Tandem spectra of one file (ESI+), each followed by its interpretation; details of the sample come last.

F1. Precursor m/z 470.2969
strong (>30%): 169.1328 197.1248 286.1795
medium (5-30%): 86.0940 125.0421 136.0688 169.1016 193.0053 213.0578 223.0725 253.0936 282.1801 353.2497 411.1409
Tentative composition C22H40N5O6+. Confidence 0.60. It comes off at 178 s.
Peak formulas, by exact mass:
169.1016 C13H13+
169.1328 C9H17N2O+
197.1248 C5H17N4O4+
223.0725 C10H11N2O4+
253.0936 C10H13N4O4+
282.1801 C14H24N3O3+ (loss of C8H16N2O3)

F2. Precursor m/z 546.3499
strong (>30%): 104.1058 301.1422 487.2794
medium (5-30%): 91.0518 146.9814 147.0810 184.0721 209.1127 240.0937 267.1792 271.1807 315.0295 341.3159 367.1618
Composition C26H54NNaO7P+; not identified further. Class: Glycerophospholipids. This scan alone may not settle the call. Confidence 0.92. It comes off at 450 s.
Peak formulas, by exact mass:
104.1058 C5H14NO+
146.9814 C2H5NaO4P+
147.0810 C10H11O+
301.1422 C11H26O7P+
487.2794 C23H45NaO7P+ (loss of C3H9N)

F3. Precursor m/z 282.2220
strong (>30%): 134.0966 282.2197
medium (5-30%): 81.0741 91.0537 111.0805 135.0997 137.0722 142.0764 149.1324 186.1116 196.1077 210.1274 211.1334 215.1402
Likely formula C20H27N ([M+H]+, ion C20H28N+). Confidence 0.84. It comes off at 536 s.
Peak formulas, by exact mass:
91.0537 C7H7+ (loss of C13H21N)
134.0966 C9H12N+ (loss of C11H16)
149.1324 C11H17+ (loss of C9H11N)
210.1274 C15H16N+ (loss of C5H12)
282.2197 C20H28N+ (precursor)

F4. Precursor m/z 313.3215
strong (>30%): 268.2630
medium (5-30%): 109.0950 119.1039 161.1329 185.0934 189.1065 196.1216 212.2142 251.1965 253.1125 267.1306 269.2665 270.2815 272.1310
Tentative composition C19H41N2O+. Much of the strong signal is not assigned to this ion. It comes off at 383 s.

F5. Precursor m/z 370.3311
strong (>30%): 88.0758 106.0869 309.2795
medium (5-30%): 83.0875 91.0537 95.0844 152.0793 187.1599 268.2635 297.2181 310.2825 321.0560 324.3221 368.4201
Composition C22H44NO3+; not identified further. It comes off at 478 s.

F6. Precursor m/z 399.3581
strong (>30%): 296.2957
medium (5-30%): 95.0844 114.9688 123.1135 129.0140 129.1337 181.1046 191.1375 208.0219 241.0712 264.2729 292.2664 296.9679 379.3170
Likely formula C23H46N2O3 ([M+H]+, ion C23H47N2O3+). Much of the strong signal is not assigned to this ion. It comes off at 414 s.

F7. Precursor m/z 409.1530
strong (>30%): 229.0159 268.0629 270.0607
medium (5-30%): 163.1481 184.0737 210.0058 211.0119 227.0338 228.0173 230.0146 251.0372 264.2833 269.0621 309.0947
By mass alone: 163.1481 C12H19+. It comes off at 792 s.

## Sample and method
MS platform: maXis
Study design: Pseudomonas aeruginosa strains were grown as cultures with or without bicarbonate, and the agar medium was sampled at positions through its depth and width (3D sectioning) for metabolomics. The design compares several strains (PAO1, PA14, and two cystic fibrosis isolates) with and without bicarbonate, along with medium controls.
Run type: medium control
Title: Bicarbonate and Pseudomonas 3D
MassIVE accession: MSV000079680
